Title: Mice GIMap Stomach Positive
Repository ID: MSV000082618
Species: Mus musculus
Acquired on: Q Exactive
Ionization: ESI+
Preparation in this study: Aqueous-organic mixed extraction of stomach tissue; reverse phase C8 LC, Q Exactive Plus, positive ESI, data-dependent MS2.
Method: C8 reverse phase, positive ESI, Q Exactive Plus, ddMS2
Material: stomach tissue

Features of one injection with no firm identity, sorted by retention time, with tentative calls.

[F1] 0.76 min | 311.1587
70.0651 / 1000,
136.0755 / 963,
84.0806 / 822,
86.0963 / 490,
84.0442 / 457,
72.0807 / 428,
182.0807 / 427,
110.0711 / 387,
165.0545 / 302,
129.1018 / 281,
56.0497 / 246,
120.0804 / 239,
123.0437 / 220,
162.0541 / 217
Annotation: Best ion formula, uncertain: C15H23N2O5+. The call may need more than this one scan.
Annotated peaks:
m/z 182.0807 C9H12NO3+
m/z 165.0545 C9H9O3+
m/z 162.0541 C9H8NO2+
m/z 136.0755 C8H10NO+
m/z 129.1018 C6H13N2O+
m/z 123.0437 C7H7O2+
m/z 120.0804 C8H10N+
m/z 86.0963 C5H12N+
m/z 84.0806 C5H10N+
m/z 84.0442 C4H6NO+
m/z 72.0807 C4H10N+
m/z 70.0651 C4H8N+
m/z 56.0497 C3H6N+

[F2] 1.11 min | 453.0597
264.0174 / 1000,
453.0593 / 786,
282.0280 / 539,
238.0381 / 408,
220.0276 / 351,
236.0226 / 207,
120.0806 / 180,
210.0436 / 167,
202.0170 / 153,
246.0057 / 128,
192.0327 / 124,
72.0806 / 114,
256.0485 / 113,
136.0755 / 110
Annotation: Fragments with one fitting formula: 136.0755 C8H10NO+, 120.0806 C8H10N+, 72.0806 C4H10N+. Commonly read as 120.0806 (phenylalanine immonium), though other structures fit.

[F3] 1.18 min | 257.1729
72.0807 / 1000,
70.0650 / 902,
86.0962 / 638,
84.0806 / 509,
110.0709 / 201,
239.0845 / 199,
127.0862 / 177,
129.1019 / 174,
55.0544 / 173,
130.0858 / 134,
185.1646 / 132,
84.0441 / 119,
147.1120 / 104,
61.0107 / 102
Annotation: Fragments with one fitting formula: 110.0709 C5H8N3+, 86.0962 C5H12N+, 84.0806 C5H10N+, 72.0807 C4H10N+, 70.0650 C4H8N+, 55.0544 C4H7+. Commonly read as 110.0709 (histidine immonium), 86.0962 (leucine or isoleucine immonium), 84.0806 (lysine or pipecolate immonium), though other structures fit.

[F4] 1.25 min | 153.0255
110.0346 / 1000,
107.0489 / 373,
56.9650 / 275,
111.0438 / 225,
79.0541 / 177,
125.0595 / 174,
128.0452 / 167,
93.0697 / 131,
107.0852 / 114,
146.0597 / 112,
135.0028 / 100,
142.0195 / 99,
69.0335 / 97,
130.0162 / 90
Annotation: Fragments with one fitting formula: 107.0489 C7H7O+, 79.0541 C6H7+.

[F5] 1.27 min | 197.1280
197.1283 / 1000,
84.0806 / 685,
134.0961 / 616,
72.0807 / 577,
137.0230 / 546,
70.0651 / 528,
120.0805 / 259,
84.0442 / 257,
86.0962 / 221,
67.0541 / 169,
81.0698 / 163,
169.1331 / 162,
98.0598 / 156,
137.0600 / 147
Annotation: Best ion formula, uncertain: C10H17N2O2+.
Annotated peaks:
m/z 197.1283 precursor
m/z 169.1331 C9H17N2O+
m/z 137.0600 C8H9O2+
m/z 134.0961 C9H12N+
m/z 120.0805 C8H10N+
m/z 98.0598 C5H8NO+
m/z 86.0962 C5H12N+
m/z 84.0806 C5H10N+
m/z 84.0442 C4H6NO+
m/z 81.0698 C6H9+
m/z 72.0807 C4H10N+
m/z 70.0651 C4H8N+
m/z 67.0541 C5H7+

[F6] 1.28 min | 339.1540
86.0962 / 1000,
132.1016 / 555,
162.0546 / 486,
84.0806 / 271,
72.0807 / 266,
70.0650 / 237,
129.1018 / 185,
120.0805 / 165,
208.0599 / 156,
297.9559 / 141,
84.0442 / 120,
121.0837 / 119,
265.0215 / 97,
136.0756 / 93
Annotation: Best ion formula, uncertain: C16H23N2O6+. Likely class: Carboxylic acids and derivatives.
Annotated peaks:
m/z 208.0599 C10H10NO4+
m/z 162.0546 C9H8NO2+
m/z 136.0756 C8H10NO+
m/z 132.1016 C6H14NO2+
m/z 129.1018 C6H13N2O+
m/z 120.0805 C8H10N+
m/z 86.0962 C5H12N+
m/z 84.0806 C5H10N+
m/z 84.0442 C4H6NO+
m/z 72.0807 C4H10N+
m/z 70.0650 C4H8N+

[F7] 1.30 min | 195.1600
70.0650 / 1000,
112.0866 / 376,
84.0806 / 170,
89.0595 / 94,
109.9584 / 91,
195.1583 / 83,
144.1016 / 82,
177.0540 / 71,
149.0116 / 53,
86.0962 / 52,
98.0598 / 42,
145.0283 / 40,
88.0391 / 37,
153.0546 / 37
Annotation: Best ion formula, uncertain: C10H19N4+. The call may need more than this one scan.
Annotated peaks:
m/z 195.1583 precursor
m/z 112.0866 C5H10N3+
m/z 86.0962 C5H12N+
m/z 84.0806 C5H10N+
m/z 70.0650 C4H8N+

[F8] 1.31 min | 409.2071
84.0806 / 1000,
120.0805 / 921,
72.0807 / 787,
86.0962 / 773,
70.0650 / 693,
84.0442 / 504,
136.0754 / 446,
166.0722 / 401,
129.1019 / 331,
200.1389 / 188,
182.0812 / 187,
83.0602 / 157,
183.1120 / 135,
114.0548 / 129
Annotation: Best ion formula, uncertain: C19H29N4O6+. The call may need more than this one scan.
Annotated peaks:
m/z 200.1389 C9H18N3O2+
m/z 183.1120 C9H15N2O2+
m/z 182.0812 C9H12NO3+
m/z 136.0754 C8H10NO+
m/z 129.1019 C6H13N2O+
m/z 120.0805 C8H10N+
m/z 114.0548 C5H8NO2+
m/z 86.0962 C5H12N+
m/z 84.0806 C5H10N+
m/z 84.0442 C4H6NO+
m/z 83.0602 C4H7N2+
m/z 72.0807 C4H10N+
m/z 70.0650 C4H8N+

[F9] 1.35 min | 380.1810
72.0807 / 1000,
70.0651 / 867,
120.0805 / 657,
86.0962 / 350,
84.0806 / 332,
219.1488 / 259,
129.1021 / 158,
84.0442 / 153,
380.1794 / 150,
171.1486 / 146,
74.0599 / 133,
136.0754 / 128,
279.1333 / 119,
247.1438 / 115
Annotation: Tentatively Val-Phe-Asp, CC(C)C(N)C(=O)NC(Cc1ccccc1)C(=O)NC(CC(=O)O)C(=O)O or a related isomer (C18H25N3O6, [M+H]+). Likely class: Polypeptides.
Annotated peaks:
m/z 380.1794 precursor
m/z 279.1333 C14H19N2O4+
m/z 247.1438 C14H19N2O2+
m/z 219.1488 C13H19N2O+
m/z 171.1486 C9H19N2O+
m/z 136.0754 C8H10NO+
m/z 129.1021 C6H13N2O+
m/z 120.0805 C8H10N+
m/z 86.0962 C5H12N+
m/z 84.0806 C5H10N+
m/z 84.0442 C4H6NO+
m/z 74.0599 C3H8NO+
m/z 72.0807 C4H10N+
m/z 70.0651 C4H8N+
Possible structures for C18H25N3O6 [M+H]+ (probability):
Val-Phe-Asp, CC(C)C(N)C(=O)NC(Cc1ccccc1)C(=O)NC(CC(=O)O)C(=O)O (59%)
none of these (41%)

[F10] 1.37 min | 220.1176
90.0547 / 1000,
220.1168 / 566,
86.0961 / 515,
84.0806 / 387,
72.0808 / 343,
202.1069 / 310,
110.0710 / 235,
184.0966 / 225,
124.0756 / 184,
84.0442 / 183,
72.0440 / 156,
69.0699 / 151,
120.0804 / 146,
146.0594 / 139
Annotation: Tentatively pantothenic acid, CC(C)(CO)C(O)C(=O)NCCC(=O)O (C9H17NO5, [M+H]+). Likely class: Organooxygen compounds.
Annotated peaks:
m/z 220.1168 precursor
m/z 202.1069 C9H16NO4+
m/z 184.0966 C9H14NO3+
m/z 124.0756 C7H10NO+
m/z 120.0804 C8H10N+
m/z 90.0547 C3H8NO2+
m/z 86.0961 C5H12N+
m/z 84.0806 C5H10N+
m/z 84.0442 C4H6NO+
m/z 72.0808 C4H10N+
m/z 72.0440 C3H6NO+
m/z 69.0699 C5H9+
Possible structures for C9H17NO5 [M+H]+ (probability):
pantothenic acid, CC(C)(CO)C(O)C(=O)NCCC(=O)O (65%)
3-[(3,5-dihydroxy-3-methylpentanoyl)amino]propanoic acid, CC(O)(CCO)CC(=O)NCCC(=O)O (4%)
none of these (31%)

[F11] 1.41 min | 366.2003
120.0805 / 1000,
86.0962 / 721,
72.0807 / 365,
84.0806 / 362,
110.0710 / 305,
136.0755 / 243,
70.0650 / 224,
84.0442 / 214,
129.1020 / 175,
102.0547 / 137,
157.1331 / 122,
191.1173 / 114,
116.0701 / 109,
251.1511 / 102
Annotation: Tentatively Ser-Leu-Phe, CC(C)CC(NC(=O)C(N)CO)C(=O)NC(Cc1ccccc1)C(=O)O or a related isomer (C18H27N3O5, [M+H]+). Likely class: Polypeptides.
Annotated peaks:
m/z 251.1511 C14H21NO3+•
m/z 191.1173 C11H15N2O+
m/z 157.1331 C8H17N2O+
m/z 136.0755 C8H10NO+
m/z 129.1020 C6H13N2O+
m/z 120.0805 C8H10N+
m/z 116.0701 C5H10NO2+
m/z 110.0710 C5H8N3+
m/z 102.0547 C4H8NO2+
m/z 86.0962 C5H12N+
m/z 84.0806 C5H10N+
m/z 84.0442 C4H6NO+
m/z 72.0807 C4H10N+
m/z 70.0650 C4H8N+

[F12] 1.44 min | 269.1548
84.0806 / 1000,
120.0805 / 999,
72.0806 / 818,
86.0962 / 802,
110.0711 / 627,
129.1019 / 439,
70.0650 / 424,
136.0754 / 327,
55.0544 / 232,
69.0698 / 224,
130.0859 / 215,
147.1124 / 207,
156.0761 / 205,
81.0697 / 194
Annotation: Fragments with one fitting formula: 110.0711 C5H8N3+, 81.0697 C6H9+, 72.0806 C4H10N+, 69.0698 C5H9+, 55.0544 C4H7+. Commonly read as 110.0711 (histidine immonium), though other structures fit.

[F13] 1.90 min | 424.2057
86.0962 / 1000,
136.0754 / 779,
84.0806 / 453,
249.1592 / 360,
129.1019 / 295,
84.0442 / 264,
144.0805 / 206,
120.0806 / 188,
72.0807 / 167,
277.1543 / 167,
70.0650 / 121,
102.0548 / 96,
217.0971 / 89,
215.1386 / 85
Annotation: Tentatively Ile-Tyr-Glu, CCC(C)C(N)C(=O)NC(Cc1ccc(O)cc1)C(=O)NC(CCC(=O)O)C(=O)O or a related isomer (C20H29N3O7, [M+H]+). Likely class: Polypeptides.
Annotated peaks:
m/z 277.1543 C15H21N2O3+
m/z 249.1592 C14H21N2O2+
m/z 217.0971 C12H13N2O2+
m/z 215.1386 C10H19N2O3+
m/z 144.0805 C10H10N+
m/z 136.0754 C8H10NO+
m/z 129.1019 C6H13N2O+
m/z 120.0806 C8H10N+
m/z 102.0548 C4H8NO2+
m/z 86.0962 C5H12N+
m/z 84.0806 C5H10N+
m/z 84.0442 C4H6NO+
m/z 72.0807 C4H10N+
m/z 70.0650 C4H8N+
Possible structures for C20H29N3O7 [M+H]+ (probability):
Ile-Tyr-Glu, CCC(C)C(N)C(=O)NC(Cc1ccc(O)cc1)C(=O)NC(CCC(=O)O)C(=O)O (43%)
Leu-Tyr-Glu, CC(C)CC(N)C(=O)NC(Cc1ccc(O)cc1)C(=O)NC(CCC(=O)O)C(=O)O (7%)
none of these (50%)

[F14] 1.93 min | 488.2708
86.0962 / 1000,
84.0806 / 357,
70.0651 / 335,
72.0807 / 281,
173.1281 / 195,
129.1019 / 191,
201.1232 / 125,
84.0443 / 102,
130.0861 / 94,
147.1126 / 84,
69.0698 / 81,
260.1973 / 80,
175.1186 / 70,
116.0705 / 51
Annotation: Best ion formula, uncertain: C21H38N5O8+.
Annotated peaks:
m/z 201.1232 C9H17N2O3+
m/z 175.1186 C6H15N4O2+
m/z 173.1281 C8H17N2O2+
m/z 147.1126 C6H15N2O2+
m/z 130.0861 C6H12NO2+
m/z 129.1019 C6H13N2O+
m/z 116.0705 C5H10NO2+
m/z 86.0962 C5H12N+
m/z 84.0806 C5H10N+
m/z 84.0443 C4H6NO+
m/z 72.0807 C4H10N+
m/z 70.0651 C4H8N+
m/z 69.0698 C5H9+

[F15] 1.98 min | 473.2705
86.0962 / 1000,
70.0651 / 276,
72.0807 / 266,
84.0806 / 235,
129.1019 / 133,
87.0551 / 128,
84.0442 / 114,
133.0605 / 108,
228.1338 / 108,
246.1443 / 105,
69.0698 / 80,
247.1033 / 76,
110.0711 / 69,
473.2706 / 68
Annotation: Tentatively CCC(C)C(NC(=O)C(CC(C)C)NC(=O)C(N)CC(N)=O)C(=O)NC(CC(N)=O)C(=O)O or a related isomer (C20H36N6O7, [M+H]+). Likely class: Polypeptides.
Annotated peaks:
m/z 473.2706 precursor
m/z 247.1033 C8H15N4O5+
m/z 246.1443 C10H20N3O4+
m/z 228.1338 C10H18N3O3+
m/z 133.0605 C4H9N2O3+
m/z 129.1019 C6H13N2O+
m/z 110.0711 C5H8N3+
m/z 87.0551 C3H7N2O+
m/z 86.0962 C5H12N+
m/z 84.0806 C5H10N+
m/z 84.0442 C4H6NO+
m/z 72.0807 C4H10N+
m/z 70.0651 C4H8N+
m/z 69.0698 C5H9+

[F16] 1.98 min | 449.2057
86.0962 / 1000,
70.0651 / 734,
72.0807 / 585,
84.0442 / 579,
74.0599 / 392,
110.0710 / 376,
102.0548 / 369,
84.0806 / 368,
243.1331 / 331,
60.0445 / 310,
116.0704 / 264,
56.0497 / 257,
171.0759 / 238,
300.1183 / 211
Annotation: Formula candidates: C26H29N2O5+ (87% of fragment height); C18H33N4O7S+ (100% of fragment height). The first would be C26H28N2O5 as [M+H]+. If C26H29N2O5+: peaks explained: 243.1331 C11H19N2O4+, 171.0759 C7H11N2O3+, 116.0704 C5H10NO2+, 102.0548 C4H8NO2+, 86.0962 C5H12N+, 84.0806 C5H10N+, 84.0442 C4H6NO+, 74.0599 C3H8NO+, 72.0807 C4H10N+, 70.0651 C4H8N+, 60.0445 C2H6NO+, 56.0497 C3H6N+.

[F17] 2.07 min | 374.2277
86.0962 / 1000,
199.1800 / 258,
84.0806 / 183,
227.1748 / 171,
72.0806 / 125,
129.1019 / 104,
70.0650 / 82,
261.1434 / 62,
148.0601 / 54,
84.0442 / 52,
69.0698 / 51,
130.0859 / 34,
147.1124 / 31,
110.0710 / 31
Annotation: Tentatively Ile-Ile-Glu, CCC(C)C(N)C(=O)NC(C(=O)NC(CCC(=O)O)C(=O)O)C(C)CC or a related isomer (C17H31N3O6, [M+H]+).
Annotated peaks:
m/z 261.1434 C11H21N2O5+
m/z 227.1748 C12H23N2O2+
m/z 199.1800 C11H23N2O+
m/z 148.0601 C5H10NO4+
m/z 129.1019 C6H13N2O+
m/z 86.0962 C5H12N+
m/z 84.0806 C5H10N+
m/z 84.0442 C4H6NO+
m/z 72.0806 C4H10N+
m/z 70.0650 C4H8N+
m/z 69.0698 C5H9+
Possible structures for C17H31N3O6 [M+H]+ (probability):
Ile-Ile-Glu, CCC(C)C(N)C(=O)NC(C(=O)NC(CCC(=O)O)C(=O)O)C(C)CC (17%)
Leu-Leu-Glu, CC(C)CC(N)C(=O)NC(CC(C)C)C(=O)NC(CCC(=O)O)C(=O)O (10%)
Ile-Leu-Glu, CCC(C)C(N)C(=O)NC(CC(C)C)C(=O)NC(CCC(=O)O)C(=O)O (7%)
Leu-Ile-Glu, CCC(C)C(NC(=O)C(N)CC(C)C)C(=O)NC(CCC(=O)O)C(=O)O (5%)
none of these (61%)

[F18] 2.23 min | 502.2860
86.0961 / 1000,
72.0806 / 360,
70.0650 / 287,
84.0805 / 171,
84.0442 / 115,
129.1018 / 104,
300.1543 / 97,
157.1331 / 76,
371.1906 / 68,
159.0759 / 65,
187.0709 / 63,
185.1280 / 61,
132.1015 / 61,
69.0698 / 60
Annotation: Best ion formula, uncertain: C22H40N5O8+.
Annotated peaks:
m/z 371.1906 C16H27N4O6+
m/z 300.1543 C13H22N3O5+
m/z 187.0709 C7H11N2O4+
m/z 185.1280 C9H17N2O2+
m/z 159.0759 C6H11N2O3+
m/z 157.1331 C8H17N2O+
m/z 132.1015 C6H14NO2+
m/z 129.1018 C6H13N2O+
m/z 86.0961 C5H12N+
m/z 84.0805 C5H10N+
m/z 84.0442 C4H6NO+
m/z 72.0806 C4H10N+
m/z 70.0650 C4H8N+
m/z 69.0698 C5H9+

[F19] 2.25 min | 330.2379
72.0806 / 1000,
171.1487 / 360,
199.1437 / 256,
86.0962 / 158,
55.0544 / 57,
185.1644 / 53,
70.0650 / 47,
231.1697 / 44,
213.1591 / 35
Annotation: C16H32N3O4+; most likely C16H31N3O4 as [M+H]+. No structure assigned.
Annotated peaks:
m/z 231.1697 C11H23N2O3+
m/z 199.1437 C10H19N2O2+
m/z 185.1644 C10H21N2O+
m/z 171.1487 C9H19N2O+
m/z 86.0962 C5H12N+
m/z 72.0806 C4H10N+
m/z 70.0650 C4H8N+
m/z 55.0544 C4H7+
Possible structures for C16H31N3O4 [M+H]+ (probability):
Val-Val-Leu, CC(C)CC(NC(=O)C(NC(=O)C(N)C(C)C)C(C)C)C(=O)O (29%)
Val-Val-Ile, CCC(C)C(NC(=O)C(NC(=O)C(N)C(C)C)C(C)C)C(=O)O (18%)
none of these (53%)

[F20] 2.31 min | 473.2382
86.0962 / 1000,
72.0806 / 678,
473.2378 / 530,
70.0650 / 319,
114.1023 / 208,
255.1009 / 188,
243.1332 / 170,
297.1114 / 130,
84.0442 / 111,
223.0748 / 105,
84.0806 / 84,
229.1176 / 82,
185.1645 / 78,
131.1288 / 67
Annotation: Best ion formula, uncertain: C24H33N4O6+. Another ion of the same compound would help confirm this.
Annotated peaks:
m/z 473.2378 precursor
m/z 297.1114 C18H17O4+
m/z 255.1009 C16H15O3+
m/z 243.1332 C11H19N2O4+
m/z 229.1176 C10H17N2O4+
m/z 223.0748 C15H11O2+
m/z 185.1645 C10H21N2O+
m/z 131.1288 C5H15N4+
m/z 114.1023 C5H12N3+
m/z 86.0962 C5H12N+
m/z 84.0806 C5H10N+
m/z 84.0442 C4H6NO+
m/z 72.0806 C4H10N+
m/z 70.0650 C4H8N+

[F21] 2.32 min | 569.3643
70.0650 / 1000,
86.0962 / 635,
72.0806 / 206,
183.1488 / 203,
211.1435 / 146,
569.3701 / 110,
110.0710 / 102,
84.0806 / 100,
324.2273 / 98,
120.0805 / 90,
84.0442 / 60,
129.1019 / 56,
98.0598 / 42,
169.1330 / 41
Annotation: C27H49N6O7+; most likely C27H48N6O7 as [M+H]+. No structure assigned.
Annotated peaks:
m/z 569.3701 precursor
m/z 324.2273 C17H30N3O3+
m/z 211.1435 C11H19N2O2+
m/z 183.1488 C10H19N2O+
m/z 169.1330 C9H17N2O+
m/z 129.1019 C6H13N2O+
m/z 120.0805 C8H10N+
m/z 110.0710 C5H8N3+
m/z 98.0598 C5H8NO+
m/z 86.0962 C5H12N+
m/z 84.0806 C5H10N+
m/z 84.0442 C4H6NO+
m/z 72.0806 C4H10N+
m/z 70.0650 C4H8N+

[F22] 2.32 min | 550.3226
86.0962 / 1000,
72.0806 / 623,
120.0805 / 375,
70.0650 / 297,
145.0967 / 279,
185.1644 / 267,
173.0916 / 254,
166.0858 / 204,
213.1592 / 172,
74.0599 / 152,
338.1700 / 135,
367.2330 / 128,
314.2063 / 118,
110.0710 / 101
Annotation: C27H44N5O7+; most likely C27H43N5O7 as [M+H]+. No structure assigned. Likely class: Carboxylic acids and derivatives.
Annotated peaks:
m/z 367.2330 C18H31N4O4+
m/z 338.1700 C16H24N3O5+
m/z 314.2063 C15H28N3O4+
m/z 213.1592 C11H21N2O2+
m/z 185.1644 C10H21N2O+
m/z 173.0916 C7H13N2O3+
m/z 166.0858 C9H12NO2+
m/z 145.0967 C6H13N2O2+
m/z 120.0805 C8H10N+
m/z 110.0710 C5H8N3+
m/z 86.0962 C5H12N+
m/z 74.0599 C3H8NO+
m/z 72.0806 C4H10N+
m/z 70.0650 C4H8N+

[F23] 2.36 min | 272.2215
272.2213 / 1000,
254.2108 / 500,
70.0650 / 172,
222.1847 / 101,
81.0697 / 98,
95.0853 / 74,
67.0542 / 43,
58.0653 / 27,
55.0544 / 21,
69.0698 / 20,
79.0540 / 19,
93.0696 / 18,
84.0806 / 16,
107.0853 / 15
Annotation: Tentatively COC(=O)CCCCCCCC1CCC(O)C(C)N1 (C15H29NO3, [M+H]+).
Annotated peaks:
m/z 272.2213 precursor
m/z 254.2108 C15H28NO2+
m/z 222.1847 C14H24NO+
m/z 95.0853 C7H11+
m/z 81.0697 C6H9+
m/z 70.0650 C4H8N+
m/z 69.0698 C5H9+
m/z 67.0542 C5H7+
m/z 58.0653 C3H8N+
m/z 55.0544 C4H7+
Possible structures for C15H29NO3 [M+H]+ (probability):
COC(=O)CCCCCCCC1CCC(O)C(C)N1 (67%)
none of these (33%)

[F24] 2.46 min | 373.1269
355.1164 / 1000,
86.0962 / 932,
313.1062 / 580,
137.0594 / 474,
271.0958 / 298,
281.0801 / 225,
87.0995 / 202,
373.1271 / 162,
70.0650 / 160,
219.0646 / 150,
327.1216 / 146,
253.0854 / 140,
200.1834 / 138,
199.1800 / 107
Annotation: Mass differences fit H2O to 355.1164, CH2O2 to 327.1216, C2H4O2 to 313.1062. Formula candidates: C12H25N2O9S+ (83% of fragment height). The first would be C12H24N2O9S as [M+H]+. If C12H25N2O9S+: peaks explained: 355.1164 C12H23N2O8S+, 327.1216 C11H23N2O7S+, 313.1062 C10H21N2O7S+, 281.0801 C9H17N2O6S+, 271.0958 C8H19N2O6S+, 253.0854 C8H17N2O5S+, 199.1800 C11H23N2O+, 137.0594 C8H9O2+, 86.0962 C5H12N+, 70.0650 C4H8N+.

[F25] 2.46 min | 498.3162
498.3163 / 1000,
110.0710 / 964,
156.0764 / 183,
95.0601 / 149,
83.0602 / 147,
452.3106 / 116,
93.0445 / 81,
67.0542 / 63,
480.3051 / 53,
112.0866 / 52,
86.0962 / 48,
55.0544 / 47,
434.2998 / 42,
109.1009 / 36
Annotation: Mass differences fit CH2O2 to 452.3106. Formula candidates: C25H44N3O7+ (100% of fragment height). The first would be C25H43N3O7 as [M+H]+. If C25H44N3O7+: fragments: 480.3051 C25H42N3O6+, 452.3106 C24H42N3O5+, 434.2998 C24H40N3O4+, 156.0764 C6H10N3O2+, 112.0866 C5H10N3+, 110.0710 C5H8N3+, 95.0601 C5H7N2+, 93.0445 C5H5N2+, 86.0962 C5H12N+, 83.0602 C4H7N2+, 67.0542 C5H7+, 55.0544 C4H7+.

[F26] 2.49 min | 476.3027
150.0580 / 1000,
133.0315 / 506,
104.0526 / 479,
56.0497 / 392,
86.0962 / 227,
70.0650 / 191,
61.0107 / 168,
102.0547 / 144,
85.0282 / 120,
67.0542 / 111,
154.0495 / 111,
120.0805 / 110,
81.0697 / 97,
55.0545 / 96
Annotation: Formula candidates: C24H46NO6S+ (100% of fragment height). If C24H46NO6S+: fragments: 154.0495 C7H8NO3+, 150.0580 C5H12NO2S+, 133.0315 C5H9O2S+, 120.0805 C8H10N+, 104.0526 C4H10NS+, 102.0547 C4H8NO2+, 86.0962 C5H12N+, 85.0282 C4H5O2+, 81.0697 C6H9+, 70.0650 C4H8N+, 67.0542 C5H7+, 61.0107 C2H5S+, 56.0497 C3H6N+, 55.0545 C4H7+.

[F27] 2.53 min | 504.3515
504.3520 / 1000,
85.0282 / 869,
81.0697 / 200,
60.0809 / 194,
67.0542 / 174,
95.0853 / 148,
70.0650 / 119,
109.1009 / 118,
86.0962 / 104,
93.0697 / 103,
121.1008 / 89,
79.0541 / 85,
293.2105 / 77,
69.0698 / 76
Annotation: Formula candidates: C26H50NO8+ (93% of fragment height). If C26H50NO8+: peaks explained: 121.1008 C9H13+, 109.1009 C8H13+, 95.0853 C7H11+, 93.0697 C7H9+, 85.0282 C4H5O2+, 81.0697 C6H9+, 79.0541 C6H7+, 69.0698 C5H9+, 67.0542 C5H7+.

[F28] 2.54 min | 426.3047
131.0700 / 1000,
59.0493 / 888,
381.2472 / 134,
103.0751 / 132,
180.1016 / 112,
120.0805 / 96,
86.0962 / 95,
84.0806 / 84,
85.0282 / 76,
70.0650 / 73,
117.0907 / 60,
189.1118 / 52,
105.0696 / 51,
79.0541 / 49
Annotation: Mass differences fit C2H7N to 381.2472. Formula candidates: C20H44NO8+ (100% of fragment height). If C20H44NO8+: peaks explained: 381.2472 C18H37O8+, 189.1118 C9H17O4+, 180.1016 C10H14NO2+, 131.0700 C6H11O3+, 117.0907 C6H13O2+, 105.0696 C8H9+, 103.0751 C5H11O2+, 85.0282 C4H5O2+, 79.0541 C6H7+, 59.0493 C3H7O+.

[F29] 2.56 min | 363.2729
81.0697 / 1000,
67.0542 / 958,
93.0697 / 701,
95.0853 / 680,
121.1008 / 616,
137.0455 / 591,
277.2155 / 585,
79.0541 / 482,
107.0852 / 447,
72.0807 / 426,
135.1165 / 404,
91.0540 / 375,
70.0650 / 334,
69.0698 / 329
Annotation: Fragments with one fitting formula: 137.0455 C5H5N4O+, 135.1165 C10H15+, 121.1008 C9H13+, 107.0852 C8H11+, 95.0853 C7H11+, 93.0697 C7H9+, 91.0540 C7H7+, 81.0697 C6H9+, 79.0541 C6H7+, 72.0807 C4H10N+, 70.0650 C4H8N+, 69.0698 C5H9+, 67.0542 C5H7+. Commonly read as 91.0540 (benzyl or tropylium), 70.0650 (proline immonium), though other structures fit.
